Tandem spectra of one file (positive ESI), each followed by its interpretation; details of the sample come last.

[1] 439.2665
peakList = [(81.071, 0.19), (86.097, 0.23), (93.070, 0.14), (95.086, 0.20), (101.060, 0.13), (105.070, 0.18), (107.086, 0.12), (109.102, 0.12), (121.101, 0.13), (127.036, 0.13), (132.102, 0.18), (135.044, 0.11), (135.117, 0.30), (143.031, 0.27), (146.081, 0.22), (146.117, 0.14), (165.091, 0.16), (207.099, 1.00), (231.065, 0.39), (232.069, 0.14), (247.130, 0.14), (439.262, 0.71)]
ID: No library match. No formula scored well. By mass alone: 146.081 C6H12NO3+, 132.102 C6H14NO2+, 109.102 C8H13+, 107.086 C8H11+, 105.070 C8H9+, 101.060 C5H9O2+, 95.086 C7H11+, 93.070 C7H9+, 86.097 C5H12N+. Observed at 343 s.

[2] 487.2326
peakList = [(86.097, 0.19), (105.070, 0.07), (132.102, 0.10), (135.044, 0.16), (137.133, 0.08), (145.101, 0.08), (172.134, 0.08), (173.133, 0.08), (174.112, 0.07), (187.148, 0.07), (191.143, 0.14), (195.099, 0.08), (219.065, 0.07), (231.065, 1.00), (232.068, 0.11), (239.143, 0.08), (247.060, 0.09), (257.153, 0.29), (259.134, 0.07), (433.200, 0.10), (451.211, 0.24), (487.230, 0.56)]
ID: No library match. No formula scored well. By mass alone: 173.133 C13H17+, 172.134 C9H18NO2+, 145.101 C11H13+, 137.133 C10H17+, 132.102 C6H14NO2+, 105.070 C8H9+, 86.097 C5H12N+. Observed at 295 s.

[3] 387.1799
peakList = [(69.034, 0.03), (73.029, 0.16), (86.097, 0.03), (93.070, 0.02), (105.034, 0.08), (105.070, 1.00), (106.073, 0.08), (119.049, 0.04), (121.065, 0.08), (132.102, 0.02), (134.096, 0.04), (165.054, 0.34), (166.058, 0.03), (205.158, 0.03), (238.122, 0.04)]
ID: C22H27O6+; most likely C22H26O6 as [M+H]+. No structure assigned. (p = 0.83). Observed at 292 s.
Annotated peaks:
  165.054 = C9H9O3+
  121.065 = C8H9O+
  105.070 = C8H9+
  105.034 = C7H5O+
  73.029 = C3H5O2+
Ranked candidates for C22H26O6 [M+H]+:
  Cc1ccc(C2OC3COC(c4ccc(C)cc4)OC3C(C(O)CO)O2)cc1 0.45
  Cc1ccc(C2OCC(C3OC(c4ccc(C)cc4)OC3C(O)CO)O2)cc1 0.05
  Cc1ccccc1C1OC2COC(c3ccccc3C)OC2C(C(O)CO)O1 0.04
  not listed 0.46

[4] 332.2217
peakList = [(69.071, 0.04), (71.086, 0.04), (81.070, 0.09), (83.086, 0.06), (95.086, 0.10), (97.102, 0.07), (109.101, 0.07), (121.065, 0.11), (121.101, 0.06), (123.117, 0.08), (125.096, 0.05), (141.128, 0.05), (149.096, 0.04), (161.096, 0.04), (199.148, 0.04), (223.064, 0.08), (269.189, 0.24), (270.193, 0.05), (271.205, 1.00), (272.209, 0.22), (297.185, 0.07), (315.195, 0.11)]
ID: Ion formula probably C20H30NO3+. This ion alone may not settle the call. (p = 0.78). Observed at 343 s.
Annotated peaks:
  297.185 = C20H25O2+ loss of H2O + NH3
  271.205 = C19H27O+ loss of CH3NO2
  269.189 = C19H25O+ loss of CH5NO2
  199.148 = C15H19+
  161.096 = C11H13O+
  149.096 = C10H13O+
  141.128 = C9H17O+
  125.096 = C8H13O+
  123.117 = C9H15+
  121.065 = C8H9O+
  109.101 = C8H13+
  97.102 = C7H13+
  95.086 = C7H11+
  83.086 = C6H11+
  81.070 = C6H9+
  71.086 = C5H11+
  69.071 = C5H9+

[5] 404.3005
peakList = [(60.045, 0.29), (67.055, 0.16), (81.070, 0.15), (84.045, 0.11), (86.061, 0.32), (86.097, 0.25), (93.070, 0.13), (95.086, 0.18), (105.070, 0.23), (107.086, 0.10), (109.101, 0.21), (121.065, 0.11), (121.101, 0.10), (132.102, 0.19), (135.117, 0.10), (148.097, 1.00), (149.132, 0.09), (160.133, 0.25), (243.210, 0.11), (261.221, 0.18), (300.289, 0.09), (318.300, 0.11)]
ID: Ion formula probably C21H42NO6+. The call may need more than this one scan. (p = 0.54). Observed at 352 s.
Annotated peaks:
  318.300 = C18H40NO3+ loss of C3H2O3
  261.221 = C18H29O+
  243.210 = C18H27+
  160.133 = C8H18NO2+
  149.132 = C11H17+
  121.065 = C8H9O+
  109.101 = C8H13+
  107.086 = C8H11+
  105.070 = C8H9+
  95.086 = C7H11+
  93.070 = C7H9+
  81.070 = C6H9+
  67.055 = C5H7+

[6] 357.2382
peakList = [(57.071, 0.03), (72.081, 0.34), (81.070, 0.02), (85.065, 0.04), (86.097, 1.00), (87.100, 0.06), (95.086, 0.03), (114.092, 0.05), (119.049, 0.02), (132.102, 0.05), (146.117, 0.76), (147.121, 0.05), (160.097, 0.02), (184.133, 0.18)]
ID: C18H33N2O5+; most likely C18H32N2O5 as [M+H]+. No structure assigned. (p = 0.81). Observed at 326 s.
Annotated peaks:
  184.133 = C10H18NO2+
  146.117 = C7H16NO2+
  132.102 = C6H14NO2+
  114.092 = C6H12NO+
  86.097 = C5H12N+
  72.081 = C4H10N+

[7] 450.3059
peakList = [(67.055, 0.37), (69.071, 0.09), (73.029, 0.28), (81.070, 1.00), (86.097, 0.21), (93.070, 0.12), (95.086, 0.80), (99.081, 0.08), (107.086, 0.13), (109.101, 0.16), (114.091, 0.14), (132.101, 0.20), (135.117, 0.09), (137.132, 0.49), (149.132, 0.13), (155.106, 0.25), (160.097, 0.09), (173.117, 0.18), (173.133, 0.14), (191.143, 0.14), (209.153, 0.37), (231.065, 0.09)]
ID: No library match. Candidate ion formulas, none certain: C22H44NO8+ (score 0.58, explains 65%). Assuming C22H44NO8+: fragment formulas: 209.153 C13H21O2+, 191.143 C13H19O+, 173.133 C13H17+, 173.117 C9H17O3+, 160.097 C7H14NO3+, 155.106 C9H15O2+, 149.132 C11H17+, 137.132 C10H17+, 109.101 C8H13+, 107.086 C8H11+, 99.081 C6H11O+, 95.086 C7H11+, 93.070 C7H9+, 81.070 C6H9+, 73.029 C3H5O2+, 69.071 C5H9+, 67.055 C5H7+. Observed at 292 s.

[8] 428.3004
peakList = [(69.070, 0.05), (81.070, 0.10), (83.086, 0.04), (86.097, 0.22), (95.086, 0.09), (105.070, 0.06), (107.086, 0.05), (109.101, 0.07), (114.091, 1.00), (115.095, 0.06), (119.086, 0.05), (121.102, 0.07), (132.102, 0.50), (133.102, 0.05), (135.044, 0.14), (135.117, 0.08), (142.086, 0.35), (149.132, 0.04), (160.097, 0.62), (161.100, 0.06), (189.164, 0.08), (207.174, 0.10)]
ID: Ion formula probably C23H42NO6+. (p = 0.70). Observed at 339 s.
Annotated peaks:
  207.174 = C14H23O+
  189.164 = C14H21+
  160.097 = C7H14NO3+
  149.132 = C11H17+
  142.086 = C7H12NO2+
  135.044 = C8H7O2+
  133.102 = C10H13+
  132.102 = C6H14NO2+
  119.086 = C9H11+
  114.091 = C6H12NO+
  109.101 = C8H13+
  107.086 = C8H11+
  105.070 = C8H9+
  95.086 = C7H11+
  86.097 = C5H12N+
  83.086 = C6H11+
  81.070 = C6H9+
  69.070 = C5H9+

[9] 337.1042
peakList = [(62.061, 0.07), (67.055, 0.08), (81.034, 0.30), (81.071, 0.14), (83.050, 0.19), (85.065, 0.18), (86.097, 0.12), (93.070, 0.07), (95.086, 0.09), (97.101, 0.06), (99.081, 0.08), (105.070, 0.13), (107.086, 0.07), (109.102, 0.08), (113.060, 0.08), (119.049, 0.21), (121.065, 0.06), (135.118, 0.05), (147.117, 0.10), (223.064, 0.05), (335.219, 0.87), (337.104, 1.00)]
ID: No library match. No formula scored well. By mass alone: 147.117 C11H15+, 121.065 C8H9O+, 113.060 C6H9O2+, 109.102 C8H13+, 107.086 C8H11+, 105.070 C8H9+, 99.081 C6H11O+, 97.101 C7H13+, 95.086 C7H11+, 93.070 C7H9+, 86.097 C5H12N+, 85.065 C5H9O+, 83.050 C5H7O+. Observed at 331 s.

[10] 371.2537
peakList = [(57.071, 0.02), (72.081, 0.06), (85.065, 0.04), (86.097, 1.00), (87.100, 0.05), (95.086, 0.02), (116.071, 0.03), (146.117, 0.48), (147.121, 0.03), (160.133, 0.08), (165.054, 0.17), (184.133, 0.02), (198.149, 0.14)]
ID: Ion formula probably C19H35N2O5+. (p = 0.60). Observed at 344 s.
Annotated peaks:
  198.149 = C11H20NO2+
  165.054 = C9H9O3+
  160.133 = C8H18NO2+
  146.117 = C7H16NO2+
  86.097 = C5H12N+
  72.081 = C4H10N+

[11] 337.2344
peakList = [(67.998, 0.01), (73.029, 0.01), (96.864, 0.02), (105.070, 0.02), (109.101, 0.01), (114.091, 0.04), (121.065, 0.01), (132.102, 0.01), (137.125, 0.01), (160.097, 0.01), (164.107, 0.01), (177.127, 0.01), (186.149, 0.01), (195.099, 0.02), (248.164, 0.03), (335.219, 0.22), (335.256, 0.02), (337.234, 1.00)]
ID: Composition C18H34NaO4+; not identified further. This ion alone may not settle the call. Observed at 316 s.

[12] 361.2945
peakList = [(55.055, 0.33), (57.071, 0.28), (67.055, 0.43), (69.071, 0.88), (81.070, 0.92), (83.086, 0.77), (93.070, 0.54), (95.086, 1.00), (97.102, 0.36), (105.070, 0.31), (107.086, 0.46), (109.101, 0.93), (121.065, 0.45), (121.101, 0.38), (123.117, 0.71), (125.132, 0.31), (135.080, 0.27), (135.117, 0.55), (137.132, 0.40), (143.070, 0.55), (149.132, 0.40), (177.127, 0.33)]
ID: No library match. No formula scored well. By mass alone: 149.132 C11H17+, 143.070 C7H11O3+, 137.132 C10H17+, 135.080 C9H11O+, 125.132 C9H17+, 123.117 C9H15+, 121.065 C8H9O+, 109.101 C8H13+, 107.086 C8H11+, 105.070 C8H9+, 97.102 C7H13+, 95.086 C7H11+, 93.070 C7H9+, 83.086 C6H11+, 81.070 C6H9+. Observed at 318 s.

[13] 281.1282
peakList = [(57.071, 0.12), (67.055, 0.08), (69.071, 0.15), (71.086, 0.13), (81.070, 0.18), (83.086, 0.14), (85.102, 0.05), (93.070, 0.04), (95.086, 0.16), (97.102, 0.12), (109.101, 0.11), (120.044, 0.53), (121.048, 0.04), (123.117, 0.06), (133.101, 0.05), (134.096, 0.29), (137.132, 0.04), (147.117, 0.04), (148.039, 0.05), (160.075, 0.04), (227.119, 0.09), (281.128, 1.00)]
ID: Likely cyclopeptine, CN1C(=O)c2ccccc2NC(=O)C1Cc1ccccc1 or a close isomer (C17H16N2O2, [M+H]+). (p = 0.77). Observed at 343 s.
Annotated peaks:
  281.128 = C17H17N2O2+ (precursor)
  160.075 = C10H10NO+
  148.039 = C8H6NO2+
  134.096 = C9H12N+
  133.101 = C10H13+
  120.044 = C7H6NO+
  95.086 = C7H11+
  93.070 = C7H9+
  83.086 = C6H11+
  81.070 = C6H9+
  71.086 = C5H11+
  69.071 = C5H9+
  67.055 = C5H7+
  57.071 = C4H9+
Ranked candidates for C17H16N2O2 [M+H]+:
  cyclopeptine, CN1C(=O)c2ccccc2NC(=O)C1Cc1ccccc1 0.34
  not listed 0.66

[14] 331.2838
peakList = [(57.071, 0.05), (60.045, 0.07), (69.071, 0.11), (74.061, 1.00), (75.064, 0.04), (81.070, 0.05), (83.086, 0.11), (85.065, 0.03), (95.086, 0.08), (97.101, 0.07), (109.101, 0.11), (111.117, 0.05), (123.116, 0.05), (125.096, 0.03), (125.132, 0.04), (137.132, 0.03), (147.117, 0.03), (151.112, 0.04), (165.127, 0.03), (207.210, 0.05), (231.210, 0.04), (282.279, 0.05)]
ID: Ion formula probably C19H39O4+. Much of the strong signal is not assigned to this ion. Observed at 361 s.

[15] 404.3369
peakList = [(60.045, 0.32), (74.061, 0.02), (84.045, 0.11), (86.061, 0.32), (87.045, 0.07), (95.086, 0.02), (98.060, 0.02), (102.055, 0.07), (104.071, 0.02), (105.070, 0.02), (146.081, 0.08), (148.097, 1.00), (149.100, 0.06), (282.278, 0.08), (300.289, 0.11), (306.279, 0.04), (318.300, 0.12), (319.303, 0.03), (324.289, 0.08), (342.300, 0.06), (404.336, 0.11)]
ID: C22H46NO5+; most likely C22H45NO5 as [M+H]+. No structure assigned. (p = 0.81). Observed at 354 s.
Annotated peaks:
  404.336 = C22H46NO5+ (precursor)
  300.289 = C18H38NO2+
  148.097 = C6H14NO3+
  146.081 = C6H12NO3+
  102.055 = C4H8NO2+
  87.045 = C4H7O2+
  86.061 = C4H8NO+
  84.045 = C4H6NO+
  60.045 = C2H6NO+

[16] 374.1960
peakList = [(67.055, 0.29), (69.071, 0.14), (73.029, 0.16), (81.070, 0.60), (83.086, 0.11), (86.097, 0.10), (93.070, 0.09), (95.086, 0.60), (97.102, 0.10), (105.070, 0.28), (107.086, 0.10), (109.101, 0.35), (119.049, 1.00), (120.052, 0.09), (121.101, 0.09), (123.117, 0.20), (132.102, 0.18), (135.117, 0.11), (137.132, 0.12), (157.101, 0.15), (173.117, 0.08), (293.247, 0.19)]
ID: Ion formula probably C21H28NO5+. (p = 0.59). Observed at 335 s.
Annotated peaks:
  173.117 = C9H17O3+
  157.101 = C12H13+
  137.132 = C10H17+
  132.102 = C6H14NO2+
  123.117 = C9H15+
  119.049 = C8H7O+
  109.101 = C8H13+
  107.086 = C8H11+
  105.070 = C8H9+
  97.102 = C7H13+
  95.086 = C7H11+
  93.070 = C7H9+
  86.097 = C5H12N+
  83.086 = C6H11+
  81.070 = C6H9+
  73.029 = C3H5O2+
  69.071 = C5H9+
  67.055 = C5H7+

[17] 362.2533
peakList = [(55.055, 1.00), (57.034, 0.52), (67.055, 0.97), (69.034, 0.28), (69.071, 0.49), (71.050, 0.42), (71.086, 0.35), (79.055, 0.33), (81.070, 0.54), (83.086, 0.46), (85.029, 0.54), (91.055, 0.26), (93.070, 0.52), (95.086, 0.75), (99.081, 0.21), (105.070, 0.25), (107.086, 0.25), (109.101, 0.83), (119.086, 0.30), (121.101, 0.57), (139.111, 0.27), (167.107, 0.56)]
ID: C18H36NO6+; most likely C18H32O6 as [M+NH4]+. No structure assigned. (p = 0.77). Observed at 330 s.
Annotated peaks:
  167.107 = C10H15O2+
  139.111 = C9H15O+
  119.086 = C9H11+
  109.101 = C8H13+
  107.086 = C8H11+
  105.070 = C8H9+
  99.081 = C6H11O+
  95.086 = C7H11+
  93.070 = C7H9+
  91.055 = C7H7+
  85.029 = C4H5O2+
  83.086 = C6H11+
  81.070 = C6H9+
  79.055 = C6H7+
  71.086 = C5H11+
  71.050 = C4H7O+
  69.071 = C5H9+
  69.034 = C4H5O+
  67.055 = C5H7+
  57.034 = C3H5O+
  55.055 = C4H7+

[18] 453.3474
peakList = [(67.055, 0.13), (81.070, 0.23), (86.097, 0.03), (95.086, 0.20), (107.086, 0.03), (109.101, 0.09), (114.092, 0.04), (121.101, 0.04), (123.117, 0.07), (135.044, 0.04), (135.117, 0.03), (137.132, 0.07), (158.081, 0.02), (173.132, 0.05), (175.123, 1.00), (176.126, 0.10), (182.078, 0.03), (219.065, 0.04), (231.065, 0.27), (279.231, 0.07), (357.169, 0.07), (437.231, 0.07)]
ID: Ion formula probably C29H45N2O2+. (p = 0.82). Observed at 335 s.
Annotated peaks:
  175.123 = C11H15N2+
  173.132 = C13H17+
  137.132 = C10H17+
  135.044 = C8H7O2+
  123.117 = C9H15+
  109.101 = C8H13+
  95.086 = C7H11+
  81.070 = C6H9+
  67.055 = C5H7+

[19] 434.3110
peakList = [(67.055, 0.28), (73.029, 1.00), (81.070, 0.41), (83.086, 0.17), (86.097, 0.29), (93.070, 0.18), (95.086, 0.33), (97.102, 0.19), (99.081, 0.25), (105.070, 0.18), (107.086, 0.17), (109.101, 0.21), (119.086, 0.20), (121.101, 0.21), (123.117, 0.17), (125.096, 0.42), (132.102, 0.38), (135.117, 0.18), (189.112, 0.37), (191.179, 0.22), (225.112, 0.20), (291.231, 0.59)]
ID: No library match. No formula scored well. By mass alone: 132.102 C6H14NO2+, 125.096 C8H13O+, 123.117 C9H15+, 119.086 C9H11+, 109.101 C8H13+, 107.086 C8H11+, 105.070 C8H9+, 99.081 C6H11O+, 97.102 C7H13+, 95.086 C7H11+, 93.070 C7H9+, 86.097 C5H12N+, 81.070 C6H9+. Observed at 299 s.

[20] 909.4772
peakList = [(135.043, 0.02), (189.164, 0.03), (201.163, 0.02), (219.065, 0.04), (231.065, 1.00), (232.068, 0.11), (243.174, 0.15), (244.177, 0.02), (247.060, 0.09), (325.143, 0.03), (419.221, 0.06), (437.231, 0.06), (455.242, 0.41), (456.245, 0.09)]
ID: C54H69O12+; most likely C27H34O6 as [2M+H]+. No structure assigned. This ion alone may not settle the call. (p = 0.81). Observed at 299 s.
Annotated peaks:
  455.242 = C27H35O6+
  247.060 = C13H11O5+
  243.174 = C17H23O+
  231.065 = C13H11O4+
  219.065 = C12H11O4+

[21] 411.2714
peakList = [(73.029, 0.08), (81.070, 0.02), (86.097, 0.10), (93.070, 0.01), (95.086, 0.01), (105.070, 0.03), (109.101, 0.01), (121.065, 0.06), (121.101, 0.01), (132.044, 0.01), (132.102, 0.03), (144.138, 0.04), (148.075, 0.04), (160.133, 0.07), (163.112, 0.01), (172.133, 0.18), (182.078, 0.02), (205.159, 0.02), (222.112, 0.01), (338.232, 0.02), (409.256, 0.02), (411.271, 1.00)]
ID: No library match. No formula scored well. By mass alone: 172.133 C9H18NO2+, 163.112 C11H15O+, 144.138 C8H18NO+, 132.102 C6H14NO2+, 121.065 C8H9O+, 109.101 C8H13+, 105.070 C8H9+, 95.086 C7H11+, 93.070 C7H9+, 86.097 C5H12N+, 81.070 C6H9+. Observed at 294 s.

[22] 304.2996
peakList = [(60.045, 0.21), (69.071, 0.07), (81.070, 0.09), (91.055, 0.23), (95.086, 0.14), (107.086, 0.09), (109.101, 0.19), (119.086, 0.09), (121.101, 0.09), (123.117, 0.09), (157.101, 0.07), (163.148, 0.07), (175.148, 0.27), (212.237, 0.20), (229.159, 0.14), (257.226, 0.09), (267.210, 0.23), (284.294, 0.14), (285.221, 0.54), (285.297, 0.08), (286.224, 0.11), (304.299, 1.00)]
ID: Composition C21H38N+; not identified further. A better scan would help confirm this. Observed at 356 s.

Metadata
Listed for the study as a whole: Alternaria sp. CIGOM4, Penicillium echinulatum CONTIG4, Biatriospora sp. CIGOM2, Penicillium sp. CIGOM10
Instrument: Q Exactive Plus
Extract: methanol-chloroform 1:1, defatted with hexane
Material: fungal solid rice culture extract
Data set: SELECTED DEEP SEA SEDIMENT FUNGI CIGOM 20211012
Tags: marine fungi, deep-sea sediments, metabolomics
